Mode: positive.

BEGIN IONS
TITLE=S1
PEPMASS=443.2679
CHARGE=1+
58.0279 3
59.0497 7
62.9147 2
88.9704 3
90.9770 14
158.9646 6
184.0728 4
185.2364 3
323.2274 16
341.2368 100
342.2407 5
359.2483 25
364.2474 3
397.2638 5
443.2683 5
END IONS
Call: Formula candidates: C22H40N2O5P+, score 0.13. Retention 17.3 min.

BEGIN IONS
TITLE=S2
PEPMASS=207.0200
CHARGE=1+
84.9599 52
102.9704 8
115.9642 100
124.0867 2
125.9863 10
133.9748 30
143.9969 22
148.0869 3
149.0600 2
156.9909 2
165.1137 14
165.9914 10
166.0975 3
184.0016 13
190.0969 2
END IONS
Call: Reads as inorganic or metal-containing ion. Retention 17.3 min.

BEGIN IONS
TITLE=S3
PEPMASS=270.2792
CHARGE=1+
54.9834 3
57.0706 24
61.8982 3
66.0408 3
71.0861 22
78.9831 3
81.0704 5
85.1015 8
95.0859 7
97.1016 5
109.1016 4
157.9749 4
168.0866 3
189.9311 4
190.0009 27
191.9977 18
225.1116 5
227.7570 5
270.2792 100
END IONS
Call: Tentative composition C17H36NO+. Retention 17.4 min.

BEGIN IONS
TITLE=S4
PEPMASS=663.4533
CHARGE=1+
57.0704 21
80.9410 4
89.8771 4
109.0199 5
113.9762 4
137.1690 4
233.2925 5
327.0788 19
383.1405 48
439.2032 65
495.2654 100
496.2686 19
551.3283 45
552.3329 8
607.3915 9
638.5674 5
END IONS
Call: Likely Tris(2,4-di-tert-butylphenyl)phosphate, CC(C)(C)c1ccc(OP(=O)(Oc2ccc(C(C)(C)C)cc2C(C)(C)C)Oc2ccc(C(C)(C)C)cc2C(C)(C)C)c(C(C)(C)C)c1 (C42H63O4P, [M+H]+). Class: Organic phosphoric acids and derivatives. Retention 17.4 min.
Candidates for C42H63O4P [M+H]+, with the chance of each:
Tris(2,4-di-tert-butylphenyl)phosphate, CC(C)(C)c1ccc(OP(=O)(Oc2ccc(C(C)(C)C)cc2C(C)(C)C)Oc2ccc(C(C)(C)C)cc2C(C)(C)C)c(C(C)(C)C)c1 81%
something else 19%
Annotated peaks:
57.0704 C4H9+
383.1405 C22H24O4P+
439.2032 C26H32O4P+
495.2654 C30H40O4P+
551.3283 C34H48O4P+
607.3915 C38H56O4P+

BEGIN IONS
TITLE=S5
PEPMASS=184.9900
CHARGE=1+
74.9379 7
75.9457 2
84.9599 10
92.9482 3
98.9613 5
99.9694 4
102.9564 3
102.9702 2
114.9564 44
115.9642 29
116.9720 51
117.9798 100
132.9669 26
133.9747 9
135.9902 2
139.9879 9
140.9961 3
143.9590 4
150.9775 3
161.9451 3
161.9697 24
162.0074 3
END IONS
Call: Reads as inorganic or metal-containing ion. Retention 17.4 min.

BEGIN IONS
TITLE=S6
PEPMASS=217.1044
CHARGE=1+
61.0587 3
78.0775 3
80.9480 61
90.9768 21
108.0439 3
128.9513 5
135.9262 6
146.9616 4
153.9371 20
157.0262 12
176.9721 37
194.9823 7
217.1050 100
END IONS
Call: Reads as inorganic or metal-containing ion. Retention 17.4 min.

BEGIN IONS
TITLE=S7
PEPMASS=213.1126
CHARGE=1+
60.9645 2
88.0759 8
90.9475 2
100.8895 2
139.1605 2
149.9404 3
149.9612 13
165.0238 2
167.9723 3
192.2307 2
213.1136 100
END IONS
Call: Reads as inorganic or metal-containing ion. This scan alone may not settle the call. Retention 17.4 min.

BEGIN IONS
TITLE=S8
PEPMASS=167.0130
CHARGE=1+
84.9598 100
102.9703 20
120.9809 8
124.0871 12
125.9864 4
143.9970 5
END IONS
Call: Reads as inorganic or metal-containing ion. Retention 17.5 min.

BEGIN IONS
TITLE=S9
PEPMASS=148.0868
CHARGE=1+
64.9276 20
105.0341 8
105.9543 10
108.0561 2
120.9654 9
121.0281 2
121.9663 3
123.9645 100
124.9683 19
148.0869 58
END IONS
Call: Tentative composition C8H10N3+. This spectrum alone may not be enough to confirm it. Some main peaks are unassigned, so the spectrum may be mixed. Retention 17.5 min.

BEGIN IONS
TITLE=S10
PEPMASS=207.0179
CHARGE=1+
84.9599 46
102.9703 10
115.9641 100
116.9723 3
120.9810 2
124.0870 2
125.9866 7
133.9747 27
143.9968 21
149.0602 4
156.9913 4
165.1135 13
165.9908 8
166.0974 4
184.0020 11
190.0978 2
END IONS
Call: Reads as inorganic or metal-containing ion. Retention 17.5 min.

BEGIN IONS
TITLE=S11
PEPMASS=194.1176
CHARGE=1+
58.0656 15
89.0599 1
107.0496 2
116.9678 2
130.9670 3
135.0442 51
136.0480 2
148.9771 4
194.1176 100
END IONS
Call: [M]+ of C11H16NO2; best candidate, uncertain: (4-carboxyphenyl)methyl-trimethylazanium, C[N+](C)(C)Cc1ccc(C(=O)O)cc1. Retention 17.5 min.
Candidates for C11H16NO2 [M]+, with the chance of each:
(4-carboxyphenyl)methyl-trimethylazanium, C[N+](C)(C)Cc1ccc(C(=O)O)cc1 57%
(3-carboxyphenyl)methyl-trimethylazanium, C[N+](C)(C)Cc1cccc(C(=O)O)c1 6%
something else 37%
Annotated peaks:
58.0656 C3H8N+
107.0496 C7H7O+
135.0442 C8H7O2+
194.1176 precursor

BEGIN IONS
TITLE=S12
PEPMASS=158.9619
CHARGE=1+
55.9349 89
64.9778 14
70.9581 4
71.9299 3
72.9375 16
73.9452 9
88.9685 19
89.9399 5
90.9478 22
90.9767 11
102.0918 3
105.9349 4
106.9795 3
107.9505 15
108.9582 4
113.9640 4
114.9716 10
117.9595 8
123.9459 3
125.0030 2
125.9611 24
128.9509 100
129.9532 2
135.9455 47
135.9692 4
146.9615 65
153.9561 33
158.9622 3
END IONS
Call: Reads as inorganic or metal-containing ion. Retention 17.6 min.

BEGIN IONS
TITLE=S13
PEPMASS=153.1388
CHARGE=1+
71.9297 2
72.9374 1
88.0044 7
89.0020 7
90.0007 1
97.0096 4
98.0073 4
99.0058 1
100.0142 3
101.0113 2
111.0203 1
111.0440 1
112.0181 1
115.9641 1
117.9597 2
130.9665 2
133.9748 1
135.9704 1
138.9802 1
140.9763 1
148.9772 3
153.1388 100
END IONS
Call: Tentative composition C9H17N2+. This ion alone may not settle the call. Retention 17.6 min.

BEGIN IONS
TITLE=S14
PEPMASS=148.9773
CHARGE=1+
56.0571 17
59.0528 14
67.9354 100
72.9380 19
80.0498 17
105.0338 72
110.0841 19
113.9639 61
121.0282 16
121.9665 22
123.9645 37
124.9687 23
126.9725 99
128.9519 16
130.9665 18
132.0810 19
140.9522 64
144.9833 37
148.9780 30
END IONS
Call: Reads as inorganic or metal-containing ion. Retention 17.6 min.

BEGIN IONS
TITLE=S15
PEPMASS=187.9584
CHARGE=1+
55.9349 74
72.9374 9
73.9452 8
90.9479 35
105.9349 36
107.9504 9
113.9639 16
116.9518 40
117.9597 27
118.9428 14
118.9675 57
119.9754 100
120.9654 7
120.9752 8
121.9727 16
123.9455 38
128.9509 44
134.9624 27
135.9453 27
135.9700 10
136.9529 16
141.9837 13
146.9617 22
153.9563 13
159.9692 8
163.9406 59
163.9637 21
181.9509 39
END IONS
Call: Reads as inorganic or metal-containing ion. Retention 17.6 min.

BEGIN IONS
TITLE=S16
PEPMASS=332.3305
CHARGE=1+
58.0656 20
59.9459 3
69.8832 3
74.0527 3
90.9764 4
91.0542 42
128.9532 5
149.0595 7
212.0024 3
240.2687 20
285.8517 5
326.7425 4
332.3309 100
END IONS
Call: Likely Benzyl-dimethyl-tetradecylammonium, CCCCCCCCCCCCCC[N+](C)(C)Cc1ccccc1 or a close isomer (C23H42N, [M]+). This scan alone may not settle the call. Retention 17.7 min.
Candidates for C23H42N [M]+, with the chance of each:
Benzyl-dimethyl-tetradecylammonium, CCCCCCCCCCCCCC[N+](C)(C)Cc1ccccc1 73%
something else 27%
Annotated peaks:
58.0656 C3H8N+
91.0542 C7H7+
240.2687 C16H34N+
332.3309 precursor

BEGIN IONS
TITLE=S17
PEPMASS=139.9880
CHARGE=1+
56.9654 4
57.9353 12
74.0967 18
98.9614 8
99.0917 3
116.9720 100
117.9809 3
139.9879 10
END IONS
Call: Likely nickel adduct ion: NiC4H6N2+. Retention 17.7 min.

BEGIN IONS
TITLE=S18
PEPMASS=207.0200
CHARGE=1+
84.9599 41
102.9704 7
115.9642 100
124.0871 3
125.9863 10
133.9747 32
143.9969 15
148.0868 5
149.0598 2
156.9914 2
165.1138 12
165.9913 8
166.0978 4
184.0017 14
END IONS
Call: Reads as inorganic or metal-containing ion. Retention 17.7 min.

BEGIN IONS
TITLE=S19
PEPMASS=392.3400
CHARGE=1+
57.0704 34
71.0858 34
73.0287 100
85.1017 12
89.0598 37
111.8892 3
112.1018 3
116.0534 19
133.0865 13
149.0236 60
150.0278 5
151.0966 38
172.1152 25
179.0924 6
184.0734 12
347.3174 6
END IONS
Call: Ion C21H46NO5+, likely [M+NH4]+ of C21H42O5; structure open. Retention 17.7 min.
Candidates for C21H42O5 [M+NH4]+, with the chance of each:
CCCCCCCCCCCCCCOCCOCCOCCOC=O (in silico) 17%
something else 83%
Annotated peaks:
57.0704 C4H9+
71.0858 C5H11+
73.0287 C3H5O2+
85.1017 C6H13+
151.0966 C6H15O4+
179.0924 C7H15O5+
347.3174 C20H43O4+

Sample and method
Mass spectrometer: Q-Exactive plus
Run details: method: MS1 resolution 17K, TOP4; run type: standard; dose: 0.0001 relative concentration; material: NIST standard mixture
Title: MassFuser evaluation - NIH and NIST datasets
